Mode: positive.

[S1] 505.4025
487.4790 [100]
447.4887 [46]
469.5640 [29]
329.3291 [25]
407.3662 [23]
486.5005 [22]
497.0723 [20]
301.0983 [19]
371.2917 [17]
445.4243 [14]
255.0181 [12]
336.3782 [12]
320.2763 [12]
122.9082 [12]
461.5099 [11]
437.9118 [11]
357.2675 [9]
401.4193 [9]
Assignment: Ion formula probably C30H53N2O4+. This scan alone may not settle the call. Some main peaks are unassigned, so the spectrum may be mixed. Observed at 15.9 min.

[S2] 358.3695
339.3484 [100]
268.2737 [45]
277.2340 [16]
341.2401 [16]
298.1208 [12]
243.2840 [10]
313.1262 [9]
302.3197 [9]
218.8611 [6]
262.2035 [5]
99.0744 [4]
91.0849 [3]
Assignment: Ion formula probably C22H48NO2+. Observed at 15.7 min.

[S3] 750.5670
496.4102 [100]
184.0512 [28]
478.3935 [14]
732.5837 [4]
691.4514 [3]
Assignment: Ion formula probably C40H81NO9P+. This scan alone may not settle the call. Observed at 15.9 min.

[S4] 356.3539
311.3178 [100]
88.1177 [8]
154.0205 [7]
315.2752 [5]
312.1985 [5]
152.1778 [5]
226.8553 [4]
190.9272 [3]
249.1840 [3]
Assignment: Ion formula C22H46NO2+; adduct and structure open. Observed at 15.8 min.

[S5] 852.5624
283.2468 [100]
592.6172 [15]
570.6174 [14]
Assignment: Ion formula probably C43H83NO13P+. This scan alone may not settle the call. Some main peaks are unassigned, so the spectrum may be mixed. Observed at 15.8 min.

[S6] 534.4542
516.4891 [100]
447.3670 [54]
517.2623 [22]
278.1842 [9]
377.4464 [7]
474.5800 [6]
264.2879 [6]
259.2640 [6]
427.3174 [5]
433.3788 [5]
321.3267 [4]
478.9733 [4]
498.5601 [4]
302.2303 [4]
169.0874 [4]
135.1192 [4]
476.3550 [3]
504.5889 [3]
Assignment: Ion formula probably C33H60NO4+. This scan alone may not settle the call. Some main peaks are unassigned, so the spectrum may be mixed. Observed at 15.8 min.

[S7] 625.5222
341.3066 [100] C21H41O3+
95.0859 [57] C7H11+
625.5225 [54] C41H69O4+ (precursor)
109.1017 [33] C8H13+
131.0861 [31] C10H11+
91.0546 [31] C7H7+
119.0861 [28] C9H11+
93.0703 [25] C7H9+
117.0705 [25] C9H9+
105.0703 [24] C8H9+
145.1018 [19] C11H13+
107.0860 [19] C8H11+
133.1019 [18] C10H13+
123.1174 [17] C9H15+
201.1649 [16] C15H21+
97.1016 [16] C7H13+
339.2900 [15] C21H39O3+
121.1018 [15] C9H13+
Assignment: Ion formula probably C41H69O4+. Observed at 15.9 min.

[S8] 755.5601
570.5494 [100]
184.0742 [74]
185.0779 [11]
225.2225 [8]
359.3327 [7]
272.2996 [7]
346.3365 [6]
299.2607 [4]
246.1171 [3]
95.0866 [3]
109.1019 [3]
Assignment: Candidate ion formulas, none certain: C45H75N2O7+ (71% of fragment height). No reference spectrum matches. Observed at 15.9 min.

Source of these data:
Organism or sample type: Homo sapiens
MS platform: LTQ Orbitrap Velos
Preparation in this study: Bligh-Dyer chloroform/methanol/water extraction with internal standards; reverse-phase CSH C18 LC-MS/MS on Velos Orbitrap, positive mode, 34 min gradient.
Material: cells
Time: 48 h
Treatment: viral protein NSP7 plasmid
Strain: HEK293T
Dataset: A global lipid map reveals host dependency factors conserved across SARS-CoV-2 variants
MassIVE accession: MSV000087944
